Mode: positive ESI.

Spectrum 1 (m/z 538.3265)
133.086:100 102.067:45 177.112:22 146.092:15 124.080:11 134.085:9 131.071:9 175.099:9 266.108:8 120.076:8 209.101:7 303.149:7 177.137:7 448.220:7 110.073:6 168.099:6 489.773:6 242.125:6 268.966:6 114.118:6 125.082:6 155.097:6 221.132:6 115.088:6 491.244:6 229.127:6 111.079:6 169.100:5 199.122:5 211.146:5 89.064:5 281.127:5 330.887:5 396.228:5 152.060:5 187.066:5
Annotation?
Formula candidates: C31H44N3O5+ 0.11. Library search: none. It comes off at 295 s.

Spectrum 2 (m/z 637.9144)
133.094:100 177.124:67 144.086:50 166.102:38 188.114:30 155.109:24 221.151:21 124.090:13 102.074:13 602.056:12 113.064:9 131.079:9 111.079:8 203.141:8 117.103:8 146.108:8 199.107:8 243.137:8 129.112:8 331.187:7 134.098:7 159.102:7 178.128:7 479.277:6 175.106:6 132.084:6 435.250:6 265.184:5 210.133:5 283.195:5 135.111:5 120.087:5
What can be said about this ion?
Small ions: 135.111 C5H15N2O2+, 117.103 C5H13N2O+. No confident formula. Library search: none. It comes off at 308 s.

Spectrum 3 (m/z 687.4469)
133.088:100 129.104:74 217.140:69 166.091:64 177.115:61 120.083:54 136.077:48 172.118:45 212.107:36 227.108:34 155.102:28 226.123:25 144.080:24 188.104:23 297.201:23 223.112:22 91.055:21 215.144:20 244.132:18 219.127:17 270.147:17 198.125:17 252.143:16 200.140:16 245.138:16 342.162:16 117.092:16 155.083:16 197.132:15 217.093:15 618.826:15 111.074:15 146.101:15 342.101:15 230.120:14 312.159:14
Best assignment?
Small ions: 91.055 C7H7+. Commonly read as 91.055 (benzyl or tropylium), though other structures fit. No confident formula. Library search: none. It comes off at 314 s.

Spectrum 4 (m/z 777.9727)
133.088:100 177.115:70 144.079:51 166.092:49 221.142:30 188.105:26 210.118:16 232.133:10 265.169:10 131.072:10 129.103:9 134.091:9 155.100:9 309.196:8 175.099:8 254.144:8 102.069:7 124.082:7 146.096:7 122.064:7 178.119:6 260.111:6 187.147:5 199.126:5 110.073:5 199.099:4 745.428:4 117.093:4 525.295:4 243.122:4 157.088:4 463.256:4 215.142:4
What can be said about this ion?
Small ions: 146.096 C10H12N+, 129.103 C6H13N2O+. No confident formula. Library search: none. It comes off at 322 s.

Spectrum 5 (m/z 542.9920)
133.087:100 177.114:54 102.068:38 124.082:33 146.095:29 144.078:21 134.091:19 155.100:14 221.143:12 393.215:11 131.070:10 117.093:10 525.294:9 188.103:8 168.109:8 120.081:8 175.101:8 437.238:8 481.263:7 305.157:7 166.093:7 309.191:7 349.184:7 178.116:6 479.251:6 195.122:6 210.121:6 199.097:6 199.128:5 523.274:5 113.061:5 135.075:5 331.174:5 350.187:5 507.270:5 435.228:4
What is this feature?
Small ions: 120.081 C8H10N+, 113.061 C6H9O2+. No confident formula. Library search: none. It comes off at 328 s.

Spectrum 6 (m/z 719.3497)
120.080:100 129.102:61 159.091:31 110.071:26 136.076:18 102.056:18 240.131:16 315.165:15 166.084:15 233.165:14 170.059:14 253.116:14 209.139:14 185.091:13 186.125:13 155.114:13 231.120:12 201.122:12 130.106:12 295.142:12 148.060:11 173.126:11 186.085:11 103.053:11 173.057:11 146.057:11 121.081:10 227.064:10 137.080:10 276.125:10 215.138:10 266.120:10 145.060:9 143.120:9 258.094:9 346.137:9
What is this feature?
Small ions: 145.060 C5H9N2O3+, 120.080 C8H10N+, 102.056 C4H8NO2+. Commonly read as 120.080 (phenylalanine immonium), though other structures fit. No confident formula. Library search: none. It comes off at 363 s.

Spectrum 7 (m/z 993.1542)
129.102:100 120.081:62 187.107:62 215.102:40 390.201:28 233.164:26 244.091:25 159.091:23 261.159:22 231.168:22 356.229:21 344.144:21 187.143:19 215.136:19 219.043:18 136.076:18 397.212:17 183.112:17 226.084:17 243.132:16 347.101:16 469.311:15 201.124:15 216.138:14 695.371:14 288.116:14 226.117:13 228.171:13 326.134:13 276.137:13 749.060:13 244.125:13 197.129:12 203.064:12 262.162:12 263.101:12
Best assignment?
Small ions: 136.076 C8H10NO+, 120.081 C8H10N+. Commonly read as 136.076 (tyrosine immonium), 120.081 (phenylalanine immonium), though other structures fit. No confident formula. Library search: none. It comes off at 385 s.

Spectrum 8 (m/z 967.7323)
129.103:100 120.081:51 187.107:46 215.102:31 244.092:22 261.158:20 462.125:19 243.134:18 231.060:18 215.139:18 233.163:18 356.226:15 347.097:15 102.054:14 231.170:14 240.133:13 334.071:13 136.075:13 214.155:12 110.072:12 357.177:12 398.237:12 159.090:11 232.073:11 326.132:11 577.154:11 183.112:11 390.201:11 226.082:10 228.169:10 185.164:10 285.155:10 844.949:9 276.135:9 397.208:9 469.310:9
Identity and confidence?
Small ions: 129.103 C6H13N2O+, 120.081 C8H10N+, 102.054 C4H8NO2+. Commonly read as 120.081 (phenylalanine immonium), though other structures fit. No confident formula. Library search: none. It comes off at 393 s.

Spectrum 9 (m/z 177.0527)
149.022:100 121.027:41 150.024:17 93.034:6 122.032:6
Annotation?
Tentatively Monoethyl phthalate, CCOC(=O)c1ccccc1C(=O)O or a related isomer (C10H10O4, [M+H-H2O]+). Likely class: Benzene and substituted derivatives. It comes off at 403 s.
Candidates for C10H10O4 [M+H-H2O]+, with the chance of each: 34% Monoethyl phthalate, CCOC(=O)c1ccccc1C(=O)O; 66% other
Peak formulas, by exact mass: 93.034 C6H5O+ loss of C4H4O2; 121.027 C7H5O2+ loss of C3H4O; 149.022 C8H5O3+ loss of C2H4

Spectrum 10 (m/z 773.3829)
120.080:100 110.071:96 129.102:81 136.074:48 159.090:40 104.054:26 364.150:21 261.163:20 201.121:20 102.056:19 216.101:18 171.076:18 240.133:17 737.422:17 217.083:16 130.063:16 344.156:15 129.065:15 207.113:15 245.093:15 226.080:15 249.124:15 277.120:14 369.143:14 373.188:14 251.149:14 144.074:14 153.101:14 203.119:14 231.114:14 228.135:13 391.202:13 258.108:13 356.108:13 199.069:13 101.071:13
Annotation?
Small ions: 120.080 C8H10N+, 101.071 C4H9N2O+. Commonly read as 120.080 (phenylalanine immonium), though other structures fit. No confident formula. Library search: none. It comes off at 417 s.

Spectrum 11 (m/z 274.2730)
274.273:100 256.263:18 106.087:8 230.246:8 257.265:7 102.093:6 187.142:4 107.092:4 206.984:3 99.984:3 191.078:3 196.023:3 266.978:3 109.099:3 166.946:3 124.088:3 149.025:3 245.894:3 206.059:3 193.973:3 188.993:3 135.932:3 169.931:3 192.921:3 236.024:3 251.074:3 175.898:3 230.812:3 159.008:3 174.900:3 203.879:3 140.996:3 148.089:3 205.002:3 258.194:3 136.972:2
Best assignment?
Composition C16H36NO2+; not identified further. It comes off at 418 s.

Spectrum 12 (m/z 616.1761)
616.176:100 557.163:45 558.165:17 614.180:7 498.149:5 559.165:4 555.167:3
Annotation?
Formula candidates: C28H30N3O13+ 0.23. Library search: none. It comes off at 434 s.

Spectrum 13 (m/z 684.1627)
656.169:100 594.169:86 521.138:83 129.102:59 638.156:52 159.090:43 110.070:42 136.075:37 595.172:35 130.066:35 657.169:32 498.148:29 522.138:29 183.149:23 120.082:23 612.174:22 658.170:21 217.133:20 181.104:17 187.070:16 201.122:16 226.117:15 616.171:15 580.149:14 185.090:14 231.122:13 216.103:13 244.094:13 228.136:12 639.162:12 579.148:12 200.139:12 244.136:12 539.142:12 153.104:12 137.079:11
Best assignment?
Mass differences fit CO to 656.169, CH2O2 to 638.156. Small ions: 130.066 C9H8N+, 120.082 C8H10N+. Commonly read as 130.066 (indole methylene), 120.082 (phenylalanine immonium), though other structures fit. No confident formula. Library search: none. It comes off at 439 s.

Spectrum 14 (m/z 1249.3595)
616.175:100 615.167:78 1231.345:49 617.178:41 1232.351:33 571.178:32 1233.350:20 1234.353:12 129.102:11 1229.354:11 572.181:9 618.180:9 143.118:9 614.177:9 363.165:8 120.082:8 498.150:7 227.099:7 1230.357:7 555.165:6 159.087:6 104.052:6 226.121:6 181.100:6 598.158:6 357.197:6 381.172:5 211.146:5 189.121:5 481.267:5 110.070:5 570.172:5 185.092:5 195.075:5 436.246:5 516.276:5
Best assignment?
Mass differences fit H2O to 1231.345, HF to 1229.354. Small ions: 120.082 C8H10N+. No confident formula. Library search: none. It comes off at 439 s.

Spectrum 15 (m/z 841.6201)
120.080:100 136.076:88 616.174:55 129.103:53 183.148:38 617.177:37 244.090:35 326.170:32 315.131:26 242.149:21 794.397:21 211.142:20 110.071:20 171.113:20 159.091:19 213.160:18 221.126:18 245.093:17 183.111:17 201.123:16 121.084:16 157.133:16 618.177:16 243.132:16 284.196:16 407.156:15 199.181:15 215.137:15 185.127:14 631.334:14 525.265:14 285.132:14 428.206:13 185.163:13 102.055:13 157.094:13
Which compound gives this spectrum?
Small ions: 129.103 C6H13N2O+, 102.055 C4H8NO2+. No confident formula. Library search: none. It comes off at 444 s.

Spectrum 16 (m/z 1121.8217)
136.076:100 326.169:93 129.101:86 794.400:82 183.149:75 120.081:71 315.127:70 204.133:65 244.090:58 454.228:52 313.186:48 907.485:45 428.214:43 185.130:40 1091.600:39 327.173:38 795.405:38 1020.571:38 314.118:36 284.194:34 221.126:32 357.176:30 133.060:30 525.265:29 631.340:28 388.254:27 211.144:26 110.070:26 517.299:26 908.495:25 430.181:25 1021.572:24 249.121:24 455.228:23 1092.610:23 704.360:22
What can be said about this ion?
Small ions: 136.076 C8H10NO+, 120.081 C8H10N+. Commonly read as 136.076 (tyrosine immonium), 120.081 (phenylalanine immonium), though other structures fit. No confident formula. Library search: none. It comes off at 448 s.

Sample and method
Organism: Homo sapiens
Instrument: maXis
Preparation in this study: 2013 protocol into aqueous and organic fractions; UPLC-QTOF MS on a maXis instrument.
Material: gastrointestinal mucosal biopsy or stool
Method: aqueous extract, maXis
Study: Human dataset
Tags: Human, Gastrointestinal tract
Repository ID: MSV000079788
